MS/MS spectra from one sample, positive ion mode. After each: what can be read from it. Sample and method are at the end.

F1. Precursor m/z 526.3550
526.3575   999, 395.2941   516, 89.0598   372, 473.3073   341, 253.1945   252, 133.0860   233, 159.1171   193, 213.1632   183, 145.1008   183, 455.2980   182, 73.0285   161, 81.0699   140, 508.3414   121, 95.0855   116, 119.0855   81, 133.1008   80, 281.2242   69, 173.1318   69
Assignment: Tentative composition C29H52NO5S+. Class: Steroids and steroid derivatives. Retention 4.6 min.
Fragment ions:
- 526.3575: C29H52NO5S+ precursor
- 473.3073: C29H45O3S+ (2 H2O + NH3 lost)
- 455.2980: C29H43O2S+ (H9NO3 lost)
- 395.2941: C27H39O2+ (C2H13NO3S lost)
- 253.1945: C19H25+
- 213.1632: C16H21+
- 173.1318: C13H17+
- 159.1171: C12H15+
- 145.1008: C11H13+
- 133.1008: C10H13+
- 119.0855: C9H11+
- 95.0855: C7H11+
- 81.0699: C6H9+
- 73.0285: C3H5O2+

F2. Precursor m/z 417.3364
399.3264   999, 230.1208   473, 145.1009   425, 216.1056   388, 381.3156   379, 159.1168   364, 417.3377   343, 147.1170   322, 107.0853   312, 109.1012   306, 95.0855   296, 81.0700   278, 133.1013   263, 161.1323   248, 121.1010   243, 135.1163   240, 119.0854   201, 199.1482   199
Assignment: Ion C27H45O3+, likely [M+H-2H2O]+ of C27H48O5; structure open. Class: Steroids and steroid derivatives. Retention 4.7 min.
Fragment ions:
- 417.3377: C27H45O3+ precursor
- 399.3264: C27H43O2+ (H2O lost)
- 381.3156: C27H41O+ (2 H2O lost)
- 199.1482: C15H19+
- 161.1323: C12H17+
- 159.1168: C12H15+
- 147.1170: C11H15+
- 145.1009: C11H13+
- 135.1163: C10H15+
- 133.1013: C10H13+
- 121.1010: C9H13+
- 119.0854: C9H11+
- 109.1012: C8H13+
- 107.0853: C8H11+
- 95.0855: C7H11+
- 81.0700: C6H9+
Possible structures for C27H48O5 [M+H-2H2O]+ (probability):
- CC(CO)CC(O)CC(C)C1CCC2C3C(O)CC4CC(O)CCC4(C)C3CC(O)C12C, p=6%
- Latimerol, CC(CCCC(CO)CO)C1CCC2C3C(O)CC4CC(O)CCC4(C)C3CC(O)C12C, p=5%
- 5beta-Bufol, CC(CCCC(C)(O)CO)C1CCC2C3C(O)CC4CC(O)CCC4(C)C3CC(O)C12C, p=4%
- other, p=85%

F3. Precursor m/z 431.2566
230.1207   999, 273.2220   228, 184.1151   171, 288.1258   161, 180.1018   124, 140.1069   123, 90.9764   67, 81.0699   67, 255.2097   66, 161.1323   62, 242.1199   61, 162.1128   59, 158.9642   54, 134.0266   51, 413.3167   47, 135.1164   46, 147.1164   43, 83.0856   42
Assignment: Ranked ion formulas (unconfirmed): C21H39N2O5S+ 0.56. If right, neutral C21H38N2O5S, [M+H]+. Assuming C21H39N2O5S+: main product ions: 288.1258 C13H22NO4S+, 273.2220 C19H29O+, 255.2097 C19H27+, 242.1199 C12H20NO2S+, 230.1207 C11H20NO2S+, 184.1151 C10H18NS+, 180.1018 C10H14NO2+, 162.1128 C7H16NO3+, 161.1323 C12H17+, 147.1164 C11H15+, 140.1069 C8H14NO+, 135.1164 C10H15+, 134.0266 C4H8NO2S+, 83.0856 C6H11+, 81.0699 C6H9+. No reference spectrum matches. Retention 4.7 min.

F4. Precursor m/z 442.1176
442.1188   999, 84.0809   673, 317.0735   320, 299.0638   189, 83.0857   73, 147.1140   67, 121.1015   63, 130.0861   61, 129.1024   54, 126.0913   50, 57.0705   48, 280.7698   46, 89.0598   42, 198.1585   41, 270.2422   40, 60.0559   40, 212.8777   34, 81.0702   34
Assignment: Tentatively Dolutegravir, CC1CCOC2Cn3cc(C(=O)NCc4ccc(F)cc4F)c(=O)c(O)c3C(=O)N12 or a related isomer (C20H19F2N3O5, [M+Na]+). Retention 4.8 min.
Fragment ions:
- 442.1188: C20H19F2N3NaO5+ precursor
- 130.0861: C6H12NO2+
- 129.1024: C6H13N2O+
- 126.0913: C7H12NO+
- 84.0809: C5H10N+
- 83.0857: C6H11+
- 81.0702: C6H9+
- 57.0705: C4H9+
Possible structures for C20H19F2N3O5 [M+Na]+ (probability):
- Dolutegravir, CC1CCOC2Cn3cc(C(=O)NCc4ccc(F)cc4F)c(=O)c(O)c3C(=O)N12, p=33%
- other, p=67%

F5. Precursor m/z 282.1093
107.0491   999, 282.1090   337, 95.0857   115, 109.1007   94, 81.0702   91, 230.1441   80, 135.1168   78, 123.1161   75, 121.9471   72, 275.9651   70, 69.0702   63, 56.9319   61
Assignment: Likely Ilepcimide, O=C(C=Cc1ccc2c(c1)OCO2)N1CCCCC1 (C15H17NO3, [M+Na]+). Class: Benzodioxoles. This ion alone may not settle the call. Retention 4.8 min.
Fragment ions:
- 282.1090: C15H17NNaO3+ precursor
- 135.1168: C10H15+ (C5H2NNaO3 lost)
- 123.1161: C9H15+ (C6H2NNaO3 lost)
- 109.1007: C8H13+ (C7H4NNaO3 lost)
- 107.0491: C7H7O+ (C8H10NNaO2 lost)
- 95.0857: C7H11+ (C8H6NNaO3 lost)
- 81.0702: C6H9+
- 69.0702: C5H9+

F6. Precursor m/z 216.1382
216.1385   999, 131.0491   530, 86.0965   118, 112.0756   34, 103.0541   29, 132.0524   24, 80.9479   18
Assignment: [M+H]+ of C14H17NO; best candidate, uncertain: N-Cinnamoylpiperidine, O=C(C=Cc1ccccc1)N1CCCCC1. Class: Cinnamic acids and derivatives. Retention 4.8 min.
Fragment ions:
- 216.1385: C14H18NO+ precursor
- 131.0491: C9H7O+ (C5H11N lost)
- 112.0756: C6H10NO+ (C8H8 lost)
- 103.0541: C8H7+ (C6H11NO lost)
- 86.0965: C5H12N+ (C9H6O lost)
Possible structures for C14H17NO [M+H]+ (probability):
- N-Cinnamoylpiperidine, O=C(C=Cc1ccccc1)N1CCCCC1, p=54%
- other, p=46%

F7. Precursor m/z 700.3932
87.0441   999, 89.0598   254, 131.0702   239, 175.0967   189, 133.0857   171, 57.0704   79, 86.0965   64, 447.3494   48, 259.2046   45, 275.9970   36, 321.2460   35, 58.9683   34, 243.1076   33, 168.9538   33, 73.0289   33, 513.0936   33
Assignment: Fragments with one fitting formula: 131.0702 C6H11O3+, 89.0598 C4H9O2+, 87.0441 C4H7O2+, 86.0965 C5H12N+, 57.0704 C4H9+. Formula: undetermined. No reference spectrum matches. Retention 4.8 min.

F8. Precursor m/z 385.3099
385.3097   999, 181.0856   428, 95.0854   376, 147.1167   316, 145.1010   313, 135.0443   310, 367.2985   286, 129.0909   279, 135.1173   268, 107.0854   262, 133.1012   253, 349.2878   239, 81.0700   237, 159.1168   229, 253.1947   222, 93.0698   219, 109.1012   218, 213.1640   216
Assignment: Composition C26H41O2+; not identified further. Retention 4.9 min.
Fragment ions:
- 385.3097: C26H41O2+ precursor
- 367.2985: C26H39O+ (H2O lost)
- 349.2878: C26H37+ (2 H2O lost)
- 253.1947: C19H25+ (C7H16O2 lost)
- 213.1640: C16H21+ (C10H20O2 lost)
- 159.1168: C12H15+
- 147.1167: C11H15+
- 145.1010: C11H13+
- 135.1173: C10H15+
- 135.0443: C8H7O2+
- 133.1012: C10H13+
- 129.0909: C7H13O2+
- 109.1012: C8H13+
- 107.0854: C8H11+
- 95.0854: C7H11+
- 93.0698: C7H9+
- 81.0700: C6H9+

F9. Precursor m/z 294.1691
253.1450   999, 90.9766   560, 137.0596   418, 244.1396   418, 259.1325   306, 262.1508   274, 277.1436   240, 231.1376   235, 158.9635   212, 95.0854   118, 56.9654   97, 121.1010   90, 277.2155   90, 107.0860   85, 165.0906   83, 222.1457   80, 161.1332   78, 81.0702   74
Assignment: Tentative composition C16H24NO4+. Retention 5.0 min.

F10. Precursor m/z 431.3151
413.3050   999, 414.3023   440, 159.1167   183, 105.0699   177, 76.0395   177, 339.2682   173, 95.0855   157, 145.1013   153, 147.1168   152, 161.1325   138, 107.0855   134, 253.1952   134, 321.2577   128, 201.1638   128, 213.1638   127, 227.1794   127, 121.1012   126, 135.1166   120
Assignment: Ion C27H43O4+, likely [M+H-2H2O]+ of C27H46O6; structure open. Class: Steroids and steroid derivatives. Retention 5.0 min.
Fragment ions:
- 413.3050: C27H41O3+ (H2O lost)
- 339.2682: C24H35O+ (C3H8O3 lost)
- 321.2577: C24H33+ (C3H10O4 lost)
- 253.1952: C19H25+ (C8H18O4 lost)
- 227.1794: C17H23+
- 213.1638: C16H21+
- 201.1638: C15H21+
- 161.1325: C12H17+
- 159.1167: C12H15+
- 147.1168: C11H15+
- 145.1013: C11H13+
- 135.1166: C10H15+
- 121.1012: C9H13+
- 107.0855: C8H11+
- 105.0699: C8H9+
- 95.0855: C7H11+
Possible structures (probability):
- CC(CCCC(C)(O)C(=O)O)C1CCC2C3C(O)CC4CC(O)CCC4(C)C3CC(O)C12C as [M+H-2H2O]+, p=12%
- CC(=CCCC(C)C1CCC2C3C(O)CC4CC(O)CCC4(C)C3CC(O)C12C)C(=O)O as [M+H-H2O]+, p=4%
- CC(CCC(O)C(C)C(=O)O)C1CCC2C3C(O)CC4CC(O)CCC4(C)C3CC(O)C12C as [M+H-2H2O]+, p=3%
- other, p=81%

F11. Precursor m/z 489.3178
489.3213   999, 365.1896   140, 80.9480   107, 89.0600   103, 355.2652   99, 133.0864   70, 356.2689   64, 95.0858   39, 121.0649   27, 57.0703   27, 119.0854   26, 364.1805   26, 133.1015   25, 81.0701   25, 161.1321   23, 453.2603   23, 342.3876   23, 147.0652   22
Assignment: Ion C27H46NaO6+, likely [M+Na]+ of C27H46O6; structure open. Class: Steroids and steroid derivatives. This ion alone may not settle the call. Retention 5.0 min.
Fragment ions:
- 489.3213: C27H46NaO6+ precursor
- 356.2689: C22H37NaO2+•
- 161.1321: C12H17+
- 147.0652: C6H11O4+
- 133.1015: C10H13+
- 121.0649: C8H9O+
- 119.0854: C9H11+
- 95.0858: C7H11+
- 81.0701: C6H9+
- 57.0703: C4H9+

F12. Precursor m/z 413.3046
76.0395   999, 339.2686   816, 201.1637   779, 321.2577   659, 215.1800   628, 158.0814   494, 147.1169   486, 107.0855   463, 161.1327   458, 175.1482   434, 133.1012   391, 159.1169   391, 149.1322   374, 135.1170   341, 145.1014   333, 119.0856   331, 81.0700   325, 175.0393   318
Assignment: Tentative composition C27H41O3+. Retention 5.1 min.
Fragment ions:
- 339.2686: C24H35O+ (C3H6O2 lost)
- 321.2577: C24H33+ (C3H8O3 lost)
- 215.1800: C16H23+ (C11H18O3 lost)
- 201.1637: C15H21+
- 175.1482: C13H19+
- 175.0393: C10H7O3+
- 161.1327: C12H17+
- 159.1169: C12H15+
- 149.1322: C11H17+
- 147.1169: C11H15+
- 145.1014: C11H13+
- 135.1170: C10H15+
- 133.1012: C10H13+
- 119.0856: C9H11+
- 107.0855: C8H11+
- 81.0700: C6H9+
Possible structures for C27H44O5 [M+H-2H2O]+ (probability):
- CC(CCC(=O)OCC(O)CO)C1CCC2C3CC=C4CC(O)CCC4(C)C3CCC12C (in silico), p=10%
- COC(=O)COC(=O)CCC(C)C1CCC2C3CCC4CC(O)CCC4(C)C3CCC12C, p=4%
- other, p=86%

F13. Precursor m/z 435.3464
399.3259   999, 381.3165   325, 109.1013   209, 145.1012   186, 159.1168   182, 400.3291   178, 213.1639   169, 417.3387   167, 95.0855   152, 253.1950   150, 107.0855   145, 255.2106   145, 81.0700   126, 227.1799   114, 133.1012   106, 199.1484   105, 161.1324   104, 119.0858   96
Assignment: [M+H-H2O]+ of C27H48O5; probably Latimerol, CC(CCCC(CO)CO)C1CCC2C3C(O)CC4CC(O)CCC4(C)C3CC(O)C12C or a near isomer. Class: Steroids and steroid derivatives. Retention 5.1 min.
Fragment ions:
- 399.3259: C27H43O2+ (2 H2O lost)
- 381.3165: C27H41O+ (3 H2O lost)
- 227.1799: C17H23+
- 213.1639: C16H21+
- 199.1484: C15H19+
- 161.1324: C12H17+
- 159.1168: C12H15+
- 145.1012: C11H13+
- 133.1012: C10H13+
- 119.0858: C9H11+
- 109.1013: C8H13+
- 107.0855: C8H11+
- 95.0855: C7H11+
- 81.0700: C6H9+

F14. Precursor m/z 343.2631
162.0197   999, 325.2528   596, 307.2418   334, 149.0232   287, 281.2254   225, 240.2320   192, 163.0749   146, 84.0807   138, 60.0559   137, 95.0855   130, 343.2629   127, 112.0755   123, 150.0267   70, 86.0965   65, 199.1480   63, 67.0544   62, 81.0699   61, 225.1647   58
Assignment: Losses from the precursor: H2O to 325.2528, 2 H2O to 307.2418. Fragments with one fitting formula: 95.0855 C7H11+, 86.0965 C5H12N+, 84.0807 C5H10N+, 81.0699 C6H9+, 67.0544 C5H7+. Formula: undetermined. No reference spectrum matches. Retention 5.1 min.

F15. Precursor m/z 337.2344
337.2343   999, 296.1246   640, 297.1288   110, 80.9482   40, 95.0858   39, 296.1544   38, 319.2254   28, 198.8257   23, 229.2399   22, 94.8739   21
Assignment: Tentative composition C18H34NaO4+. This ion alone may not settle the call. Retention 5.1 min.

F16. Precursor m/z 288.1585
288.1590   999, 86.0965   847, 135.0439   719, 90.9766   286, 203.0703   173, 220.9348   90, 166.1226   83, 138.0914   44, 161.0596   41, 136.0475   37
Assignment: Likely Piperanine, O=C(C=CCCc1ccc2c(c1)OCO2)N1CCCCC1 (C17H21NO3, [M+H]+). Retention 5.1 min.
Fragment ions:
- 288.1590: C17H22NO3+ precursor
- 203.0703: C12H11O3+ (C5H11N lost)
- 166.1226: C10H16NO+ (C7H6O2 lost)
- 161.0596: C10H9O2+ (C7H13NO lost)
- 138.0914: C8H12NO+ (C9H10O2 lost)
- 135.0439: C8H7O2+ methylenedioxybenzyl or methoxybenzoyl
- 86.0965: C5H12N+
Possible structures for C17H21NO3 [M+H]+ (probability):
- Piperanine, O=C(C=CCCc1ccc2c(c1)OCO2)N1CCCCC1, p=84%
- other, p=16%

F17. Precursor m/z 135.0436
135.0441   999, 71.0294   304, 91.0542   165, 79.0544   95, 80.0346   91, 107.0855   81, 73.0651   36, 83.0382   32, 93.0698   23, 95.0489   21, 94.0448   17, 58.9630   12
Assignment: Composition C8H7O2+; not identified further. May be an in-source fragment. Retention 5.2 min.

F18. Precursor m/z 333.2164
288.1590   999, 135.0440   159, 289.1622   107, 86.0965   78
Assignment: Tentative composition C19H29N2O3+. Retention 5.2 min.
Fragment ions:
- 288.1590: C17H22NO3+ (C2H7N lost)
- 135.0440: C8H7O2+ (C11H22N2O lost)
- 86.0965: C5H12N+

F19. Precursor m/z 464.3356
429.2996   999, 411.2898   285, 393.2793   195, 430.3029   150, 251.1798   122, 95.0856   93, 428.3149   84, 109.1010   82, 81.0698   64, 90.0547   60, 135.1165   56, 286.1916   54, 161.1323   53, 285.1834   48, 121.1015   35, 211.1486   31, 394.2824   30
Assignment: Ion C27H46NO5+, likely [M+NH4]+ of C27H42O5; structure open. Class: Steroids and steroid derivatives. Retention 5.3 min.
Fragment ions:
- 429.2996: C27H41O4+ (H2O + NH3 lost)
- 428.3149: C27H42NO3+ (2 H2O lost)
- 411.2898: C27H39O3+ (2 H2O + NH3 lost)
- 393.2793: C27H37O2+ (H9NO3 lost)
- 251.1798: C19H23+
- 161.1323: C12H17+
- 135.1165: C10H15+
- 109.1010: C8H13+
- 95.0856: C7H11+
- 81.0698: C6H9+

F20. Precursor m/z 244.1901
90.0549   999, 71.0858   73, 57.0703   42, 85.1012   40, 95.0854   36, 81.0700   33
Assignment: Ion C13H26NO3+, likely [M+H]+ of C13H25NO3; structure open. Retention 5.3 min.
Fragment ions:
- 90.0549: C3H8NO2+ (C10H18O lost)
- 85.1012: C6H13+ (C7H13NO3 lost)
- 71.0858: C5H11+ (C8H15NO3 lost)
- 57.0703: C4H9+ (C9H17NO3 lost)
Possible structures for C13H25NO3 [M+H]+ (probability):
- Ala-C10:0, CCCCCCCCCC(=O)NC(C)C(=O)O, p=24%
- other, p=76%

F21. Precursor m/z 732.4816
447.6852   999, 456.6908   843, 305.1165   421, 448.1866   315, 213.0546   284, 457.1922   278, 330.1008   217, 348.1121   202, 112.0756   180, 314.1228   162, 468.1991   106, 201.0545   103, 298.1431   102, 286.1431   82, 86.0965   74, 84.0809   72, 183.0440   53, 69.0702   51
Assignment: Fragments with one fitting formula: 112.0756 C6H10NO+, 86.0965 C5H12N+, 84.0809 C5H10N+, 69.0702 C5H9+. Formula: undetermined. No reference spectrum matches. Retention 5.3 min.

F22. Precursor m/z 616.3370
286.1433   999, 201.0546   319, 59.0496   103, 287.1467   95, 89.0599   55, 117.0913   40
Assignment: Fragments with one fitting formula: 89.0599 C4H9O2+, 59.0496 C3H7O+. Ranked ion formulas (unconfirmed): C36H46N3O6+ 0.10. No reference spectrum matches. Retention 5.4 min.

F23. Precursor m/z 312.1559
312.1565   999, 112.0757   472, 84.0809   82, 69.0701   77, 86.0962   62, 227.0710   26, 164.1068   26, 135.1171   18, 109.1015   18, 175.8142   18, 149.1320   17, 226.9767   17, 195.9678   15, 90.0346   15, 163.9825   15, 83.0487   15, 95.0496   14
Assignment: Fragments with one fitting formula: 112.0757 C6H10NO+, 86.0962 C5H12N+, 84.0809 C5H10N+, 69.0701 C5H9+. Ranked ion formulas (unconfirmed): C14H22N3O5+ 0.17; C12H27NO6P+ 0.09. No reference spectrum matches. Retention 5.4 min.

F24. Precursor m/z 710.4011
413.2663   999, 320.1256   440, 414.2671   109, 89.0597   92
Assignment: Fragments with one fitting formula: 89.0597 C4H9O2+. Ranked ion formulas (unconfirmed): C37H61NO10P+ 0.17. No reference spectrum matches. Retention 5.4 min.

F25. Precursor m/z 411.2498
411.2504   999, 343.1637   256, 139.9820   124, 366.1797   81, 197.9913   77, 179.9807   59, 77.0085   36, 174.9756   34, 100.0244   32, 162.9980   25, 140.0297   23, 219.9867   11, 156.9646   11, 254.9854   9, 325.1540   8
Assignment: Composition C24H36NaO4+; not identified further. This ion alone may not settle the call. Retention 5.5 min.

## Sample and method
Organism: Homo sapiens
Acquired on: Q Exactive
Preparation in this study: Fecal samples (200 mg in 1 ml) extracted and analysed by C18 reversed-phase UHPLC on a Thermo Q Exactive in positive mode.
Method: C18 RP UHPLC positive, Q Exactive
Material: stool
Treatment: stored in buffer
Data set: Neurogerm Core buffer-stored samples.
Tags: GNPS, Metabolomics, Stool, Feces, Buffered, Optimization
